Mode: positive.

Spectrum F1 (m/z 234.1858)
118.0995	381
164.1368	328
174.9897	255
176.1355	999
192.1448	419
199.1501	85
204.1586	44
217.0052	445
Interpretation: Best ion formula, uncertain: C15H24NO+. Much of the strong signal is not assigned to this ion. Retention 32.6 min.

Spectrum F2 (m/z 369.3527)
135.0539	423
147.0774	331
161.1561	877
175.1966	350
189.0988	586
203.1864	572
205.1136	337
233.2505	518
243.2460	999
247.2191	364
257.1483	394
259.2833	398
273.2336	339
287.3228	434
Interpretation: The ion is C27H45+. A better scan would help confirm this. Much of the strong signal is not assigned to this ion. Retention 31.3 min.

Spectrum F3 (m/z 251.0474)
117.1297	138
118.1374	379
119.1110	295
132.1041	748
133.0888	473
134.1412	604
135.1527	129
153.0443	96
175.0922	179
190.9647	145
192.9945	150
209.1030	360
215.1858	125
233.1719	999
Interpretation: Not annotated. Retention 32.6 min.

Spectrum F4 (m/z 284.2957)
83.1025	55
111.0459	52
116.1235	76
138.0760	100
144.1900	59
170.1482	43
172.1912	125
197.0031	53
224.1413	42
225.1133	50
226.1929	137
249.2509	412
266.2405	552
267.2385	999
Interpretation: Best ion formula, uncertain: C18H38NO+. Much of the strong signal is not assigned to this ion. Retention 33.9 min.

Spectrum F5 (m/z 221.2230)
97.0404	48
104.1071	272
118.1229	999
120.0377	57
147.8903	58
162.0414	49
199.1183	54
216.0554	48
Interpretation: Fragments with one fitting formula: 118.1229 C6H16NO+, 104.1071 C5H14NO+. Often a marker: 104.1071 (choline); isomers are possible. Retention 30.7 min.

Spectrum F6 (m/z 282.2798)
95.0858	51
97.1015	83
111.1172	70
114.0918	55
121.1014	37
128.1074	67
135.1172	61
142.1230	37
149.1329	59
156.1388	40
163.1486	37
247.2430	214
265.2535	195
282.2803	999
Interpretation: A weak lead: FA 18:1 amide, C18H35NO, [M+H]+. Retention 32.3 min.
Peaks:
  m/z 95.0858 C7H11+
  m/z 97.1015 C7H13+
  m/z 111.1172 C8H15+
  m/z 114.0918 C6H12NO+
  m/z 121.1014 C9H13+
  m/z 128.1074 C7H14NO+
  m/z 135.1172 C10H15+
  m/z 142.1230 C8H16NO+
  m/z 149.1329 C11H17+
  m/z 156.1388 C9H18NO+
  m/z 247.2430 C18H31+ (H2O + NH3 lost)
  m/z 265.2535 C18H33O+ (NH3 lost)
  m/z 282.2803 C18H36NO+ precursor

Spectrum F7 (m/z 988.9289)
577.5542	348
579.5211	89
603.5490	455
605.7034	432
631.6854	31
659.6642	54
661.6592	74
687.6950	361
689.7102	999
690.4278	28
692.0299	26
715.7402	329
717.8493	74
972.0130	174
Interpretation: Best ion formula, uncertain: C63H122NO6+. Retention 31.0 min.

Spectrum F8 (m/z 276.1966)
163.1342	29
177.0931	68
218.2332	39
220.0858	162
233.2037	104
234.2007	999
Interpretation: The ion is C17H26NO2+. A better scan would help confirm this. Much of the strong signal is not assigned to this ion. Retention 33.9 min.

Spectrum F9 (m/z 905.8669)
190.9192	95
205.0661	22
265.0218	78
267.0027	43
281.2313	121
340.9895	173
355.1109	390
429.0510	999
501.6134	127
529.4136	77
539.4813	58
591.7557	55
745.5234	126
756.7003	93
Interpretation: Best ion formula, uncertain: C57H113N2O5+. This ion alone may not settle the call. Retention 30.1 min.

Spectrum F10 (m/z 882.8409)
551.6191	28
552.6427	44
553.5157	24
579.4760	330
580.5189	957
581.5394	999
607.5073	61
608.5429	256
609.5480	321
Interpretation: Best ion formula, uncertain: C55H110NO6+. What was isolated is the M+2 isotope of that ion. Retention 29.7 min.

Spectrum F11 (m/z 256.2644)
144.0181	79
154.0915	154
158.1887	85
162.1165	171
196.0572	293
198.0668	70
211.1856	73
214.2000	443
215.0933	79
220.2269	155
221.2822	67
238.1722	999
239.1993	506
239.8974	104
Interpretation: Best ion formula, uncertain: C16H34NO+. A better scan would help confirm this. Much of the strong signal is not assigned to this ion. Retention 33.0 min.

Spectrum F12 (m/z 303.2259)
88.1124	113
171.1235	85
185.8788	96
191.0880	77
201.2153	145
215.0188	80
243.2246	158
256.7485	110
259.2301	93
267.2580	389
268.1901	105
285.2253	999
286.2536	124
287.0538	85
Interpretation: Best ion formula, uncertain: C13H32N2NaO4+. This ion alone may not settle the call. Much of the strong signal is not assigned to this ion. Retention 29.2 min.

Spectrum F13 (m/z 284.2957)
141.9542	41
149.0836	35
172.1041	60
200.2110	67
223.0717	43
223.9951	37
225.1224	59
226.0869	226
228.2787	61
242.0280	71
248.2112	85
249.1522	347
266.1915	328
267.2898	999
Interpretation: Best ion formula, uncertain: C18H38NO+. Retention 31.3 min.

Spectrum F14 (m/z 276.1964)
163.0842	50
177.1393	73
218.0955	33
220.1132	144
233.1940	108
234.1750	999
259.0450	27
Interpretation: The ion is C17H26NO2+. A better scan would help confirm this. Much of the strong signal is not assigned to this ion. Retention 31.1 min.

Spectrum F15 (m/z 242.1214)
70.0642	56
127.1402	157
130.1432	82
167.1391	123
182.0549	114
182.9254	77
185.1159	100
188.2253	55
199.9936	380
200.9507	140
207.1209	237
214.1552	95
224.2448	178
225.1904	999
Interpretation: Best ion formula, uncertain: C12H20NO2S+. A better scan would help confirm this. Much of the strong signal is not assigned to this ion. Retention 33.9 min.

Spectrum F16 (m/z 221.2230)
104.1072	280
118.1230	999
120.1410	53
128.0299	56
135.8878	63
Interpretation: Fragments with one fitting formula: 118.1230 C6H16NO+, 104.1072 C5H14NO+. Often a marker: 104.1072 (choline); isomers are possible. Retention 33.8 min.

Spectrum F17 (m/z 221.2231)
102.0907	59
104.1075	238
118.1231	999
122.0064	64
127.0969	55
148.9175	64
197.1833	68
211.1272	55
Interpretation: Fragments with one fitting formula: 118.1231 C6H16NO+, 104.1075 C5H14NO+. Often a marker: 104.1075 (choline); isomers are possible. Retention 31.7 min.

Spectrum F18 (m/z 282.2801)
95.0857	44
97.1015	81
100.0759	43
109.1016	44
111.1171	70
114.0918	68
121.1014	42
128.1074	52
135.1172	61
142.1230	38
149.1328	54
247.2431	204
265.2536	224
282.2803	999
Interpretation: A weak lead: FA 18:1 amide, C18H35NO, [M+H]+. Retention 33.9 min.
Peaks:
  m/z 95.0857 C7H11+
  m/z 97.1015 C7H13+
  m/z 100.0759 C5H10NO+
  m/z 109.1016 C8H13+
  m/z 111.1171 C8H15+
  m/z 114.0918 C6H12NO+
  m/z 121.1014 C9H13+
  m/z 128.1074 C7H14NO+
  m/z 135.1172 C10H15+
  m/z 142.1230 C8H16NO+
  m/z 149.1328 C11H17+
  m/z 247.2431 C18H31+ (H2O + NH3 lost)
  m/z 265.2536 C18H33O+ (NH3 lost)
  m/z 282.2803 C18H36NO+ precursor

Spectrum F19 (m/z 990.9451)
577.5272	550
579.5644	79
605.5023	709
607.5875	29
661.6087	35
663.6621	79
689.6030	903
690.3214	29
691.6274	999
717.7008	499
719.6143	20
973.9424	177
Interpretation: The ion is C63H124NO6+. Retention 32.0 min.

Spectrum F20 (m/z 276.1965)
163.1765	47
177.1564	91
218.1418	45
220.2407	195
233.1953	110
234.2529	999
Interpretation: The ion is C17H26NO2+. A better scan would help confirm this. Much of the strong signal is not assigned to this ion. Retention 30.4 min.

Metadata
Organism: Homo sapiens
Instrument: LTQ Orbitrap Velos
Preparation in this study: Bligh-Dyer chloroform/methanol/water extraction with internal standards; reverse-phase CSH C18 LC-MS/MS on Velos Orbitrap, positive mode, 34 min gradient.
Study design: Lipidomics of human HEK293T cells to see how SARS-CoV-2 changes host lipids. Cells were either infected with SARS-CoV-2 or mock-infected, or transfected with individual viral proteins or an empty vector control.
Sample: material: cells; treatment: mock infection; strain: HEK293T-ACE2
Data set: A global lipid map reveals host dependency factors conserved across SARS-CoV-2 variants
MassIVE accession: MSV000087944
